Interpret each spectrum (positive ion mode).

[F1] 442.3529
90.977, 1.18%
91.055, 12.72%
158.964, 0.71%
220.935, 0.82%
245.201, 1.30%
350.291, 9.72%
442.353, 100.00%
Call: By mass alone: 91.055 C7H7+. Candidate ion formulas, none certain: C25H48NO5+ 0.27. Observed at 460 s. Energy setting: 25.

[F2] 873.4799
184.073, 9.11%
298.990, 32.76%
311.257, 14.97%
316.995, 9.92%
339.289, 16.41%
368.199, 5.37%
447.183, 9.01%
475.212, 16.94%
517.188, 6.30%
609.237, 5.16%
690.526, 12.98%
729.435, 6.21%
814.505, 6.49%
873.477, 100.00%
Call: Unassigned. Observed at 492 s. Energy setting: 25.

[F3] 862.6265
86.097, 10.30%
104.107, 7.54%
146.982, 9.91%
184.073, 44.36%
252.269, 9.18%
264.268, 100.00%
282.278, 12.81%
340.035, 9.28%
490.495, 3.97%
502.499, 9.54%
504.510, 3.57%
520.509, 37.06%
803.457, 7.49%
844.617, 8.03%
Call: By mass alone: 104.107 C5H14NO+, 86.097 C5H12N+. Observed at 478 s. Energy setting: 25.

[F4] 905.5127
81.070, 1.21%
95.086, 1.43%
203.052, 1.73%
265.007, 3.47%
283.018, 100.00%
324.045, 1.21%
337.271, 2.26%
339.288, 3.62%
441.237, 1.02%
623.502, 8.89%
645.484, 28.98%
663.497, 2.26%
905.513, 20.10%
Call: The ion is C47H79NaO13P+. Observed at 452 s. Energy setting: 25.

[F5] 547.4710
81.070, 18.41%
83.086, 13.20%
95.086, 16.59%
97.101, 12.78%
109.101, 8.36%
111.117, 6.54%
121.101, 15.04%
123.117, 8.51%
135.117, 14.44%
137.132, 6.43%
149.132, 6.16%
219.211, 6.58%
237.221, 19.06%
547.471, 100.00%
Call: Ion formula probably C35H63O4+. Observed at 514 s. Energy setting: 25.

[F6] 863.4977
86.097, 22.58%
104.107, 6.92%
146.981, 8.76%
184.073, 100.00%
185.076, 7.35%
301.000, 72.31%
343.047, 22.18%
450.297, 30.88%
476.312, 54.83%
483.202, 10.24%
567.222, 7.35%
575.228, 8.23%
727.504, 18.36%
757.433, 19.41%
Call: By mass alone: 104.107 C5H14NO+, 86.097 C5H12N+. Observed at 488 s. Energy setting: 25.

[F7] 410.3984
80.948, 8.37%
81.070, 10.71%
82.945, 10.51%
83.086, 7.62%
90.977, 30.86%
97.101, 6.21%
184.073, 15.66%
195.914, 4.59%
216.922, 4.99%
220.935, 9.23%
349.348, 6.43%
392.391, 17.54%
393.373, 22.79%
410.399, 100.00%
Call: Neutral losses: NH3 to 393.373. By mass alone: 97.101 C7H13+, 83.086 C6H11+, 81.070 C6H9+. Observed at 450 s. Energy setting: 25.

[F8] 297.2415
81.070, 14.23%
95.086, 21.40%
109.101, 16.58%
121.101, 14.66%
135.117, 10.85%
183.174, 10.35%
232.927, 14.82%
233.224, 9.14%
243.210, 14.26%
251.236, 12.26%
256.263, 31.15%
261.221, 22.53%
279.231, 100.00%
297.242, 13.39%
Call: Neutral losses: H2O to 279.231, 2 H2O to 261.221, CH2O2 to 251.236, 3 H2O to 243.210. Fragment formulas: 261.221 C18H29O+, 251.236 C17H31O+, 121.101 C9H13+, 109.101 C8H13+, 95.086 C7H11+, 81.070 C6H9+. The ion is C18H33O3+. Observed at 504 s. Energy setting: 25.

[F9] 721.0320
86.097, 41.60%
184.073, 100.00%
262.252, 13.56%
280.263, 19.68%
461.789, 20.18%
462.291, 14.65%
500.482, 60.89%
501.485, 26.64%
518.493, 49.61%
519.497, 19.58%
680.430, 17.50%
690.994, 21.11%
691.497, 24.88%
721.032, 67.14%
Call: By mass alone: 86.097 C5H12N+. Observed at 482 s. Energy setting: 25.

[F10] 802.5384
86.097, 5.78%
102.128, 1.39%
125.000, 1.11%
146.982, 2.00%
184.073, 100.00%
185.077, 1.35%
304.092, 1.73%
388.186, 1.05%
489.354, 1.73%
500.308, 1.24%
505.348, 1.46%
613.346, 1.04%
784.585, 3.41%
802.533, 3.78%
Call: Probably PC 38:8, C46H76NO8P, as [M+H]+. This scan alone may not settle the call. Observed at 437 s. Energy setting: 25.

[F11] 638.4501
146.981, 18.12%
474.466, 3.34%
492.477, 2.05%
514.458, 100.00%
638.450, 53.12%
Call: Ion formula probably C34H66NNaO6P+. This ion alone may not settle the call. Observed at 465 s. Energy setting: 25.

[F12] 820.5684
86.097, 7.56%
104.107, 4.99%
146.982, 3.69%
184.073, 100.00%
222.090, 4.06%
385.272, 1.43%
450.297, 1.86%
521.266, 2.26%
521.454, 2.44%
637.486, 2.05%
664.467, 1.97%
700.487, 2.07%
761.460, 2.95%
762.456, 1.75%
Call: Peaks explained: 222.090 C8H17NO4P+, 184.073 C5H15NO4P+, 104.107 C5H14NO+, 86.097 C5H12N+. Ion formula probably C43H83NO11P+. Likely class: Glycerophospholipids. Observed at 480 s. Energy setting: 25.

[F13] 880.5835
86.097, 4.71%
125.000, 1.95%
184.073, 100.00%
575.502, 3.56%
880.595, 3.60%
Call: Fragments: 184.073 C5H15NO4P+, 86.097 C5H12N+. Ion formula probably C52H83NO8P+. Observed at 486 s. Energy setting: 25.

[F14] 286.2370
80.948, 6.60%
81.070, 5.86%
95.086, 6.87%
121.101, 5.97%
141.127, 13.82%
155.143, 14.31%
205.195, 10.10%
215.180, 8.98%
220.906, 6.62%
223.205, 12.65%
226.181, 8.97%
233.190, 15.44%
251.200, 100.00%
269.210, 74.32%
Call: Neutral losses: NH3 to 269.210, H2O + NH3 to 251.200. Assigned ions: 269.210 C16H29O3+, 251.200 C16H27O2+, 233.190 C16H25O+. Likely formula C16H28O3 ([M+NH4]+, ion C16H32NO3+). Observed at 431 s. Energy setting: 25.

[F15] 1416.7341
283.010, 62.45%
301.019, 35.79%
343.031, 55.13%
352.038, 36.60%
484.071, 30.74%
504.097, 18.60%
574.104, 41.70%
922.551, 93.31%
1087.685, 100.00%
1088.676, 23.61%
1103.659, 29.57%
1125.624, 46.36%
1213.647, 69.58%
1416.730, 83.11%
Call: No annotation. Observed at 459 s. Energy setting: 25.

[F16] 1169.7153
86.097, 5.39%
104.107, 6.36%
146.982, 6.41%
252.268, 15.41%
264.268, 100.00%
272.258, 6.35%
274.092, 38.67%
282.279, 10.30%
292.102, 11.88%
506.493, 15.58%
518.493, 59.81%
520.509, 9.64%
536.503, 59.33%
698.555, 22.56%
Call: Main product ions: 698.555 C40H76NO8+, 518.493 C34H64NO2+, 506.493 C33H64NO2+, 292.102 C11H18NO8+, 274.092 C11H16NO7+, 264.268 C18H34N+. [M+H]+ of C57H104N2O22; a weak lead is GM3 t18:0/16:1, CCCCCCC=CCCCCCCCC(=O)NC(COC1OC(CO)C(OC2OC(CO)C(O)C(OC3(C(=O)O)CC(O)C(NC(C)=O)C(C(O)C(O)CO)O3)C2O)C(O)C1O)C(O)C(O)CCCCCCCCCCCCCC or something close to it. Likely class: Sphingolipids. Observed at 445 s. Energy setting: 25.
Chance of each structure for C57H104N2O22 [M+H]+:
GM3 t18:0/16:1, CCCCCCC=CCCCCCCCC(=O)NC(COC1OC(CO)C(OC2OC(CO)C(O)C(OC3(C(=O)O)CC(O)C(NC(C)=O)C(C(O)C(O)CO)O3)C2O)C(O)C1O)C(O)C(O)CCCCCCCCCCCCCC (0.11)
not listed (0.89)

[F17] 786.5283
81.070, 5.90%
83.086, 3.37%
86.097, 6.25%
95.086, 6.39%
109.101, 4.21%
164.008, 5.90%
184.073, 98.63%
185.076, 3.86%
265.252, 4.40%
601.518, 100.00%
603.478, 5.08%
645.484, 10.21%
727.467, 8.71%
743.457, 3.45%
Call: Assigned ions: 184.073 C5H15NO4P+, 95.086 C7H11+, 86.097 C5H12N+. The ion is C42H77NO10P+. Observed at 522 s. Energy setting: 25.

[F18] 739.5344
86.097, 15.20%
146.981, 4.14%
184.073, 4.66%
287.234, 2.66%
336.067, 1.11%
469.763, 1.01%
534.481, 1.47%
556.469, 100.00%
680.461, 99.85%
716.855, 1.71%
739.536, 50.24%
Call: Assigned ions: 146.981 C2H5NaO4P+, 86.097 C5H12N+. The ion is C39H77N2NaO7P+. Observed at 455 s. Energy setting: 25.

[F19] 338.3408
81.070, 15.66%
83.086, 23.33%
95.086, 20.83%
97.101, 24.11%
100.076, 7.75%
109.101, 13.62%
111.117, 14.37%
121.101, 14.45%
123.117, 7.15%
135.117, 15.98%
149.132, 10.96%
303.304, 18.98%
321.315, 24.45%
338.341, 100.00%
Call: Neutral losses: NH3 to 321.315, H2O + NH3 to 303.304. Peaks explained: 321.315 C22H41O+, 97.101 C7H13+, 95.086 C7H11+, 83.086 C6H11+. Likely formula C22H43NO ([M+H]+, ion C22H44NO+). Likely class: Fatty Acyls. Observed at 459 s. Energy setting: 25.

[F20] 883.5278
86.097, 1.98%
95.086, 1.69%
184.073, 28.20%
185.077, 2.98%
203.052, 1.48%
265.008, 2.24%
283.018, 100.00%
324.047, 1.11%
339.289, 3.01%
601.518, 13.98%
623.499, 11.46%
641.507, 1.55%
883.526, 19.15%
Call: The ion is C45H81NaO13P+. Observed at 520 s. Energy setting: 25.

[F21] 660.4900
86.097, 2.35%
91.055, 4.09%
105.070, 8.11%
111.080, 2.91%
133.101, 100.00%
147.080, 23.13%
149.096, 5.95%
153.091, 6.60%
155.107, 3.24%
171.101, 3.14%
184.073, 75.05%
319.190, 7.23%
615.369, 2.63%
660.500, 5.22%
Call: By mass alone: 149.096 C10H13O+, 133.101 C10H13+, 105.070 C8H9+. The spectrum may be mixed. Observed at 441 s. Energy setting: 25.

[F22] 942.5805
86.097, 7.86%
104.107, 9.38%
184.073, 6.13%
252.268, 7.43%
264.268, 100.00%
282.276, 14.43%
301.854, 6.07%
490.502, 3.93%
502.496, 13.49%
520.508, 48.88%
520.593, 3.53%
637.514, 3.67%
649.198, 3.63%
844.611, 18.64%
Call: By mass alone: 104.107 C5H14NO+, 86.097 C5H12N+. Observed at 480 s. Energy setting: 25.

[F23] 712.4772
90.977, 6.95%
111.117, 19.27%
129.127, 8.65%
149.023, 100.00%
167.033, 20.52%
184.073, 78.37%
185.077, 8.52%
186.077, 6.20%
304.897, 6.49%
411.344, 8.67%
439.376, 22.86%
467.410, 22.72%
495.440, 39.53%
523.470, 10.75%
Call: By mass alone: 149.023 C8H5O3+, 111.117 C8H15+. Observed at 407 s. Energy setting: 25.

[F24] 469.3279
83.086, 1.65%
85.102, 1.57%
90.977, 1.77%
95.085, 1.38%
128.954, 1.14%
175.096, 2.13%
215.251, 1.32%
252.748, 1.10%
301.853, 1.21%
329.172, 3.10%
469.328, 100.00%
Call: Ion formula probably C28H46NaO4+. This scan alone may not settle the call. Observed at 452 s. Energy setting: 25.

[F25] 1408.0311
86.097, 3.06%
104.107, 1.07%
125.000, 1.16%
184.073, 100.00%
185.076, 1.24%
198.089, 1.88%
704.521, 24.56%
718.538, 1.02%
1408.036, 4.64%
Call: Probably PC 30:1, C38H74NO8P, as [2M+H]+. This ion alone may not settle the call. Observed at 485 s. Energy setting: 25.

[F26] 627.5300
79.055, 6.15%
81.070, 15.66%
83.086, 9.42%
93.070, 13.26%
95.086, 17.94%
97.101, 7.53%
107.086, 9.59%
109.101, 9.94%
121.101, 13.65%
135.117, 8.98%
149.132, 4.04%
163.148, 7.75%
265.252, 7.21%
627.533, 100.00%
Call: By mass alone: 121.101 C9H13+, 109.101 C8H13+, 95.086 C7H11+, 93.070 C7H9+, 81.070 C6H9+. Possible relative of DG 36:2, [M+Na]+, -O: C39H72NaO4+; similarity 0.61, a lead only. Observed at 529 s. Energy setting: 25.

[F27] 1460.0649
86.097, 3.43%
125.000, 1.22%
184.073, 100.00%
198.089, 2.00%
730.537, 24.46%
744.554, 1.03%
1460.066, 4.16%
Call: Probably PC 32:2, C40H76NO8P, as [2M+H]+. This ion alone may not settle the call. Observed at 494 s. Energy setting: 25.

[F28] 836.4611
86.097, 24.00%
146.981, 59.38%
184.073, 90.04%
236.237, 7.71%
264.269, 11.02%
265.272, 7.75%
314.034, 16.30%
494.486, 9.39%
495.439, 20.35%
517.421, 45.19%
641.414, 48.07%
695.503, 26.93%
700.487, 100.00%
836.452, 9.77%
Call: By mass alone: 86.097 C5H12N+. Observed at 476 s. Energy setting: 25.

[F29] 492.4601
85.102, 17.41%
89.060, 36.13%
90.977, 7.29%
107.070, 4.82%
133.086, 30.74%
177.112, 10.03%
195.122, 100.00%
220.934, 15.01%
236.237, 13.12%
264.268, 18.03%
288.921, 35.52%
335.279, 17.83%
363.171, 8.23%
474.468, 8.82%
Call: By mass alone: 133.086 C6H13O3+, 89.060 C4H9O2+, 85.102 C6H13+. Observed at 449 s. Energy setting: 25.

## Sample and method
Source: Homo sapiens
Acquired on: ABI Sciex 6600 TripleTOF
Genotype: wild type
Material: Cultured cells
Strain: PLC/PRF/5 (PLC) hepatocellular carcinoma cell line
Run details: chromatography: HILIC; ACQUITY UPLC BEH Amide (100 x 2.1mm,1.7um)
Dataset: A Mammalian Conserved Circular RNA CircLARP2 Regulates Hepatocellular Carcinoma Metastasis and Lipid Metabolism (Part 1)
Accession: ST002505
